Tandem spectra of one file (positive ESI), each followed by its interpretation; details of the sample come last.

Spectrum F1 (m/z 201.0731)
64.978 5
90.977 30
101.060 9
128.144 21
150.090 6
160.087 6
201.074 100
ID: Tentative composition C7H14NaO5+. A better scan would help confirm this. Retention time: 7.6 min.

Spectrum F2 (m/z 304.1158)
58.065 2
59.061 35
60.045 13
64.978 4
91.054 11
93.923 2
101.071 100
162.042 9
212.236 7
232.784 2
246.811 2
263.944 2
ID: Small ions: 101.071 C4H9N2O+, 60.045 C2H6NO+, 59.061 C2H7N2+. Formula candidates: C12H14N7O3+, score 0.08. Retention time: 7.6 min.

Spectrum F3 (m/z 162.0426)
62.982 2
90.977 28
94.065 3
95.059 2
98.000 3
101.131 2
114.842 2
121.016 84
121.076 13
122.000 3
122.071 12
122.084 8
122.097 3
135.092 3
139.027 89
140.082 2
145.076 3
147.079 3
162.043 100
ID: The ion is C6H9KN3+. This ion alone may not settle the call. Retention time: 7.6 min.

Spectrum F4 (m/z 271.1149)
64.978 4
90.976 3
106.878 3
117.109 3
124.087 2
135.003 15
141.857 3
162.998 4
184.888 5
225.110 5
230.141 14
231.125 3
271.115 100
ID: Likely inorganic or metal-containing ion. A better scan would help confirm this. Retention time: 7.6 min.

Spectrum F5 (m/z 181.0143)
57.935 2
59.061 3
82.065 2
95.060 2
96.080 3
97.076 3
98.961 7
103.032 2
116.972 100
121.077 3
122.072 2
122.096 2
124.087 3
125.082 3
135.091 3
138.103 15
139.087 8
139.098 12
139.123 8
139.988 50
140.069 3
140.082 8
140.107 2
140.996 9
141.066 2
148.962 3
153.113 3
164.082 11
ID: Likely nickel adduct ion: NiC6H9N3+. Retention time: 7.6 min.

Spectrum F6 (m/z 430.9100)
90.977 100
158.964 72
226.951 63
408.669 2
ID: Likely inorganic or metal-containing ion. Retention time: 7.6 min.

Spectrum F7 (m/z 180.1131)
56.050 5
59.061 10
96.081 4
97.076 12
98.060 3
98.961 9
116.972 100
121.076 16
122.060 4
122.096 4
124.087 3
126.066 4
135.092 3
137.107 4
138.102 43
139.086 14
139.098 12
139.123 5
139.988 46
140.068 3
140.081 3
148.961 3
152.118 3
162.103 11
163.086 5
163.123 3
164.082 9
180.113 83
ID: Neutral losses: H2O to 162.103, C2H2O to 138.102. Likely formula C9H13N3O ([M+H]+, ion C9H14N3O+). Retention time: 7.6 min.

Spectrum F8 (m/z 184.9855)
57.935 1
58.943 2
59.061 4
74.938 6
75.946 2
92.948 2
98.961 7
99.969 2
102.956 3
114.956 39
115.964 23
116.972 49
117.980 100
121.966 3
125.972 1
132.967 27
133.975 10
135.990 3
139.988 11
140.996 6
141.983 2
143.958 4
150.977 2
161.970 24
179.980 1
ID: Likely inorganic or metal-containing ion. Retention time: 7.7 min.

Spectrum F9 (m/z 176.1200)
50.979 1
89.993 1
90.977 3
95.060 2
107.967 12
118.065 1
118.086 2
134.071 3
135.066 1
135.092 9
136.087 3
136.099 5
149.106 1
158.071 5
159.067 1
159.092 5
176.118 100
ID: Tentative composition C10H14N3+. Retention time: 7.7 min.

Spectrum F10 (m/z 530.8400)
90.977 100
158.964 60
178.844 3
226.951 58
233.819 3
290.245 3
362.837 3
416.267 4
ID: Likely salt cluster ion: C5H9O12Cl2Na7K+. Retention time: 7.7 min.

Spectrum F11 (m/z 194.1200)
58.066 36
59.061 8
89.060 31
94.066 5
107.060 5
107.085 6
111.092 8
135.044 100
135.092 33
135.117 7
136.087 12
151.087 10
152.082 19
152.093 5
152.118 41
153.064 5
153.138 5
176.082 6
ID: Small ions: 89.060 C4H9O2+, 58.066 C3H8N+. Possible markers: 89.060 (polyethylene glycol unit). Retention time: 7.7 min.

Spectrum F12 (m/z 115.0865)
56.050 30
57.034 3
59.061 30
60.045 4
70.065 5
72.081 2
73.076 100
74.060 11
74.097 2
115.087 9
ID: Neutral losses: C2H2O to 73.076. Likely formula C5H10N2O ([M+H]+, ion C5H11N2O+). Retention time: 7.7 min.
Possible structures for C5H10N2O [M+H]+ (probability): N-(1-aminopropylidene)acetamide, CCC(N)=NC(C)=O: 10%; N-ethanimidoyl-N-methylacetamide, CC(=N)N(C)C(C)=O: 5%; other: 85%

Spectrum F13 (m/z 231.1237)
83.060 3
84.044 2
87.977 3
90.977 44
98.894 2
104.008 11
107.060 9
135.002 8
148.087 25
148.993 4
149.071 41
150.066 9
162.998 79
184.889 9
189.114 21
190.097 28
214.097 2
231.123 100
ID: Neutral losses: C2H2O to 189.114. The ion is C12H15N4O+. A better scan would help confirm this. Retention time: 7.7 min.

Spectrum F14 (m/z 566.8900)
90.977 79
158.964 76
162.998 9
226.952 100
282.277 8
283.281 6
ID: Likely inorganic or metal-containing ion. Retention time: 7.8 min.

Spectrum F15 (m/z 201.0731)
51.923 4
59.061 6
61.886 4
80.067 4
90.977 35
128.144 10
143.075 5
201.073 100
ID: Tentative composition C7H14NaO5+. A better scan would help confirm this. Retention time: 7.8 min.

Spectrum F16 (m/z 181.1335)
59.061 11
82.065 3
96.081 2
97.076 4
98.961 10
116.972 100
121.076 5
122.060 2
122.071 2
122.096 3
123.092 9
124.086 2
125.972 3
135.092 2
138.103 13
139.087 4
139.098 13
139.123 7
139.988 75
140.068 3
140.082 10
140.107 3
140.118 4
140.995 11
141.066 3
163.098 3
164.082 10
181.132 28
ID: Small ions: 139.123 C8H15N2+, 123.092 C7H11N2+, 59.061 C2H7N2+. Retention time: 7.8 min.

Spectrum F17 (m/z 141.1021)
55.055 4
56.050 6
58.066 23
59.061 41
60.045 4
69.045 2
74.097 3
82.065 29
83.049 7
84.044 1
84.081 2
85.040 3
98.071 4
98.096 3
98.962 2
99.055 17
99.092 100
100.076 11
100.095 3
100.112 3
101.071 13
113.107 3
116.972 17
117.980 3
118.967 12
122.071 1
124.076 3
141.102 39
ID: Neutral losses: C2H2O to 99.092, C3H6 to 99.055. Likely formula C7H12N2O ([M+H]+, ion C7H13N2O+). Retention time: 7.8 min.

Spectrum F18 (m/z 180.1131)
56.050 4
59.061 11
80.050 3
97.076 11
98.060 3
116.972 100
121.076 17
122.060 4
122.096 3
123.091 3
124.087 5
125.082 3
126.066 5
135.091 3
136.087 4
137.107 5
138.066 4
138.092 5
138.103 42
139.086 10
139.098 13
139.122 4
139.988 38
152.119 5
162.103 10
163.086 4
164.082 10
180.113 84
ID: Neutral losses: C2H2O to 138.103. Likely formula C9H13N3O ([M+H]+, ion C9H14N3O+). Retention time: 7.8 min.

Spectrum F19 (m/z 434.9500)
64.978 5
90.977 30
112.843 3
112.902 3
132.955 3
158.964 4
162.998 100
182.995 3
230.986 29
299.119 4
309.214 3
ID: Likely inorganic or metal-containing ion. Retention time: 7.8 min.

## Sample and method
Acquired on: Q Exactive
Run type: blank
Method: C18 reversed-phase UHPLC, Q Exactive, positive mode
Data set: EMP 500 Metabolomics
